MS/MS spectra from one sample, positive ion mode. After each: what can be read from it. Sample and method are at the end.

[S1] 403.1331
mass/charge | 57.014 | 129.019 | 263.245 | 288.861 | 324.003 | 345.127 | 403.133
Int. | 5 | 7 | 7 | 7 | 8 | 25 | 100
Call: [M+Na]+ of C14H24N2O10; best candidate, uncertain: EGTA, O=C(O)CN(CCOCCOCCN(CC(=O)O)CC(=O)O)CC(=O)O. Class: Carboxylic acids and derivatives. (p = 0.64). It comes off at 40 s.
Peaks:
129.019: C5H5O4+
345.127: C12H22N2NaO8+ (C2H2O2 lost)
403.133: C14H24N2NaO10+ precursor
Possible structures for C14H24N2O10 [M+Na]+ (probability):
EGTA, O=C(O)CN(CCOCCOCCN(CC(=O)O)CC(=O)O)CC(=O)O 0.64
something else 0.36

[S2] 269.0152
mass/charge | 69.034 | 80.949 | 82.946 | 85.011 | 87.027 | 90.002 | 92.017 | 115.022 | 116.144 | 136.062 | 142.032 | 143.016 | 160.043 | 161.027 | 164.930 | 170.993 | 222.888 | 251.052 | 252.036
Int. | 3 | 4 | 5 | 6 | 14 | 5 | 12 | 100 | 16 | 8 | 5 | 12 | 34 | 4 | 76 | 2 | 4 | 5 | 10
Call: Unknown. It comes off at 40 s.

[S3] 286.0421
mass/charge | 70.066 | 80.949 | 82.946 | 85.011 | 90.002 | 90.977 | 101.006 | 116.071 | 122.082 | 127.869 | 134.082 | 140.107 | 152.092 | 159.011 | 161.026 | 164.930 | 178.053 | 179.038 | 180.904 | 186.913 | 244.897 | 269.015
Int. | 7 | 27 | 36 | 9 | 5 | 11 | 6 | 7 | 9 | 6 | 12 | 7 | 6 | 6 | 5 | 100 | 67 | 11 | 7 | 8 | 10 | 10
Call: Low-mass fragments fit 134.082 C5H12NO3+. It comes off at 40 s.

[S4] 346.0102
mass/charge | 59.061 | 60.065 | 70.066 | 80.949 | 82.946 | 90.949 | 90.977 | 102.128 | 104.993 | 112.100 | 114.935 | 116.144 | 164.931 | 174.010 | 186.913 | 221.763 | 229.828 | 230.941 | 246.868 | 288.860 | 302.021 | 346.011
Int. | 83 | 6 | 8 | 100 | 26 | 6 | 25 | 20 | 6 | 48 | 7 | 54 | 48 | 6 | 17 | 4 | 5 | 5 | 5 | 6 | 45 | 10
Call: Reads as inorganic or metal-containing ion. (p = 0.80). It comes off at 40 s.

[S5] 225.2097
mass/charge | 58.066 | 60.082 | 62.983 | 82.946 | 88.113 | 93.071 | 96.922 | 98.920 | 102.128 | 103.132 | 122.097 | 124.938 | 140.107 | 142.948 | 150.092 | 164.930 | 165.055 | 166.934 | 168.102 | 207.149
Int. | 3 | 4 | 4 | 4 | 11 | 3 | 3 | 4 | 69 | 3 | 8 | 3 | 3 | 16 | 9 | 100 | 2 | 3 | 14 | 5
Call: Low-mass fragments fit 122.097 C8H12N+, 102.128 C6H16N+, 88.113 C5H14N+. It comes off at 40 s.

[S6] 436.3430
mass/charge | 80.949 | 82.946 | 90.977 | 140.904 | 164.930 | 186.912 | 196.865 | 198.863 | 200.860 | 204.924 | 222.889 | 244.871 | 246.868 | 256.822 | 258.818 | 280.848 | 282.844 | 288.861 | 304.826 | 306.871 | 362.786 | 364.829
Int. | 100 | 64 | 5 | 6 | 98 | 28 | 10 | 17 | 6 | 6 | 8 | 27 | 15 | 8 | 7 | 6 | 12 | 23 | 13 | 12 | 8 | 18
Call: Ion formula C26H46NO4+; adduct and structure open. This scan alone may not settle the call. Much of the strong signal is not assigned to this ion. It comes off at 41 s.

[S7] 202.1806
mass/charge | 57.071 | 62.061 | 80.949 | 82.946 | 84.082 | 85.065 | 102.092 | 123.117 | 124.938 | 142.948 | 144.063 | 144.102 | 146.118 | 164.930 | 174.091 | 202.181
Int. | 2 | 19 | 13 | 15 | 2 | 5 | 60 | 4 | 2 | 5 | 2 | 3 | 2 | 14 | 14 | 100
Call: [M+H]+ of C11H23NO2, probably 4-Hydroxy-1-(2-hydroxyethyl)-2,2,6,6-tetramethylpiperidine, CC1(C)CC(O)CC(C)(C)N1CCO. (p = 0.73). It comes off at 41 s.
Peaks:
62.061: C2H8NO+
85.065: C5H9O+
102.092: C5H12NO+
123.117: C9H15+ (C2H9NO2 lost)
144.102: C7H14NO2+ (C4H10 lost)
202.181: C11H24NO2+ precursor
Possible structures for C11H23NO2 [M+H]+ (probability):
4-Hydroxy-1-(2-hydroxyethyl)-2,2,6,6-tetramethylpiperidine, CC1(C)CC(O)CC(C)(C)N1CCO 0.73
1-(2-hydroxyethyl)-2,2,5,6-tetramethylpiperidin-4-ol, CC1C(O)CC(C)(C)N(CCO)C1C 0.04
1-(2-hydroxyethyl)-2,2,5,5-tetramethylpiperidin-4-ol, CC1(C)CN(CCO)C(C)(C)CC1O 0.04
something else 0.19

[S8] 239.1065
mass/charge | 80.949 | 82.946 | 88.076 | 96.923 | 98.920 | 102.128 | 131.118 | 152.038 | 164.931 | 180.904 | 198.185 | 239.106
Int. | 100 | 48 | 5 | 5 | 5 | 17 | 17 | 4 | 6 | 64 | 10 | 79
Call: Best ion formula, uncertain: C8H19N2O4S+. The call may need more than this one scan. Much of the strong signal is not assigned to this ion. It comes off at 41 s.

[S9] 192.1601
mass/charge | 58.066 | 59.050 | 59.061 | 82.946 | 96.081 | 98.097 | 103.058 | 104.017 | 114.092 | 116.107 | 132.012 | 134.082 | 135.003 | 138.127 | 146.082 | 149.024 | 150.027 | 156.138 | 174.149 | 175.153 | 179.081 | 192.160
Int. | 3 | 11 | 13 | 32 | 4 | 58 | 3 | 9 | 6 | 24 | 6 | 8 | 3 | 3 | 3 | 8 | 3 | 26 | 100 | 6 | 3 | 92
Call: [M+H]+ of C9H21NO3, probably Triisopropanolamine, CC(O)CN(CC(C)O)CC(C)O. Class: Organonitrogen compounds. (p = 0.84). It comes off at 42 s.
Peaks:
59.050: C3H7O+
98.097: C6H12N+ (C3H10O3 lost)
114.092: C6H12NO+ (C3H10O2 lost)
116.107: C6H14NO+ (C3H8O2 lost)
134.082: C5H12NO3+ (C4H10 lost)
156.138: C9H18NO+ (2 H2O lost)
174.149: C9H20NO2+ (H2O lost)
192.160: C9H22NO3+ precursor
Possible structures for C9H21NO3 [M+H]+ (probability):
Triisopropanolamine, CC(O)CN(CC(C)O)CC(C)O 0.84
something else 0.16

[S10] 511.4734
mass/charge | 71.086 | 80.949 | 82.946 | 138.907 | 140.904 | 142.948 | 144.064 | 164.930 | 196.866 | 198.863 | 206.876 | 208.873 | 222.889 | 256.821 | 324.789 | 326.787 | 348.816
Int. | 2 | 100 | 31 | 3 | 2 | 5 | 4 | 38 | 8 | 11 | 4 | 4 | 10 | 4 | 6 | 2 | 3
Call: Ion formula C32H63O4+; adduct and structure open. This scan alone may not settle the call. Much of the strong signal is not assigned to this ion. It comes off at 42 s.

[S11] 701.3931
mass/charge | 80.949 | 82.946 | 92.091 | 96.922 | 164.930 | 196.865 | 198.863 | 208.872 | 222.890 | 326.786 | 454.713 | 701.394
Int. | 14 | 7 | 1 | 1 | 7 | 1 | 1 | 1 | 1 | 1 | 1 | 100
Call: Best ion formula, uncertain: C30H62NaO16+. This ion alone may not settle the call. It comes off at 44 s.

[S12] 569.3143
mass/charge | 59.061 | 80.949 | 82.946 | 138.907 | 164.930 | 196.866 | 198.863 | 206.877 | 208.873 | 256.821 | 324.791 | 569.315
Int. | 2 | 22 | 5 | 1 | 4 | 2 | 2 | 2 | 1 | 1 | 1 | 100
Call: Best ion formula, uncertain: C24H50NaO13+. This ion alone may not settle the call. It comes off at 44 s.

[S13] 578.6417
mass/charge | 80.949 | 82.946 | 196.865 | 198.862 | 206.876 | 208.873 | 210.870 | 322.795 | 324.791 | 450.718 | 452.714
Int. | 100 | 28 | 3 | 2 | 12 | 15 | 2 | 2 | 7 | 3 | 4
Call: Reads as inorganic or metal-containing ion. (p = 0.80). It comes off at 44 s.

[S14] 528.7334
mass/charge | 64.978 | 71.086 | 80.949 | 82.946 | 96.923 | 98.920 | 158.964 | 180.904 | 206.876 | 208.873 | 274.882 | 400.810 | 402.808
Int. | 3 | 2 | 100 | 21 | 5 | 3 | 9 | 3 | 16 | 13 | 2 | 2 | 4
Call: Reads as inorganic or metal-containing ion. (p = 0.80). It comes off at 45 s.

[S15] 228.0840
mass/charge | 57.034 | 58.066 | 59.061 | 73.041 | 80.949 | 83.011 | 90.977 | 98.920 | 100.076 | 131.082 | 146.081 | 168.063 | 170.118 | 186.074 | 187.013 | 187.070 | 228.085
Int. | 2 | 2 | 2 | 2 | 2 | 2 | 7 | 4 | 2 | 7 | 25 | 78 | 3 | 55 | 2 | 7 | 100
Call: Losses from the precursor: C2H2O to 186.074, C2H4O2 to 168.063. Low-mass fragments fit 146.081 C6H12NO3+. It comes off at 45 s.

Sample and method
Sample origin: Homo sapiens
Study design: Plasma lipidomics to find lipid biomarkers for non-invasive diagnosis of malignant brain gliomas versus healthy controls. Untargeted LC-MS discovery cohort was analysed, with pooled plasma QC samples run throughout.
Extract: chloroform/methanol (2:1)
Method: positive mode (ESI+)
Material: plasma
Title: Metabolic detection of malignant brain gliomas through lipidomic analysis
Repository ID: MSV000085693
